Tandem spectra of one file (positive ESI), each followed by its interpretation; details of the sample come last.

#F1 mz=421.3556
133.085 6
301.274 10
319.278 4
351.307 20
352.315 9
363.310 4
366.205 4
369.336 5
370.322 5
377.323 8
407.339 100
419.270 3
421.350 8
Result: Tentative composition C23H49O6+. The call may need more than this one scan. Estimated probability 0.59. Eluted at 1656 s.
Peak assignments: 301.274 C18H37O3+; 363.310 C20H43O5+; 407.339 C22H47O6+; 421.350 C23H49O6+ (precursor)
Structure candidates for C23H48O6 [M+H]+, most likely first: CCCCCCCCCCCC(C)OCCOCCOCCOCCOCCO (in silico) 0.05; 2-[2-[2-[2-(2-tridecoxyethoxy)ethoxy]ethoxy]ethoxy]ethanol, CCCCCCCCCCCCCOCCOCCOCCOCCOCCO 0.04; CCCCCCCCCC(CCC)OCCOCCOCCOCCOCCO 0.04; not listed 0.87

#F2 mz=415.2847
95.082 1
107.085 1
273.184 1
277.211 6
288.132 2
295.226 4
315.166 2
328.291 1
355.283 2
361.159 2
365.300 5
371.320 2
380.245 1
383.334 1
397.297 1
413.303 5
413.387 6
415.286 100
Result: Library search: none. No confident formula. Losses from the precursor: H2O + NH3 to 380.245. By mass alone: 107.085 C8H11+. Eluted at 1663 s.

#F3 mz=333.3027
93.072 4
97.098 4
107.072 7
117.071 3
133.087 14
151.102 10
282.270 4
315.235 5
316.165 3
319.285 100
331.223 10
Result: Tentative composition C19H41O4+. Estimated probability 0.61. Eluted at 1656 s.
Peak assignments: 319.285 C18H39O4+
Structure candidates for C19H40O4 [M+H]+, most likely first: 2-[2-(2-tridecoxyethoxy)ethoxy]ethanol, CCCCCCCCCCCCCOCCOCCOCCO 0.38; 2-[2-[2-(11-methyldodecoxy)ethoxy]ethoxy]ethanol, CC(C)CCCCCCCCCCOCCOCCOCCO 0.04; 2-[2-(2-tridecan-6-yloxyethoxy)ethoxy]ethanol, CCCCCCCC(CCCCC)OCCOCCOCCO 0.04; 2-[2-(2-tridecan-5-yloxyethoxy)ethoxy]ethanol, CCCCCCCCC(CCCC)OCCOCCOCCO 0.04; not listed 0.50

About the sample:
Acquired on: micrOTOF-Q II
Preparation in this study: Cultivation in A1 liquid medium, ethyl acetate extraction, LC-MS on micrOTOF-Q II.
Material: culture extract
Run type: medium control
Extract: ethyl acetate
Medium: A1 liquid medium
Study: Dataset Creation from GNPS Molcular Networking - LOTE03
Tags: Marine, Bacteria
Accession: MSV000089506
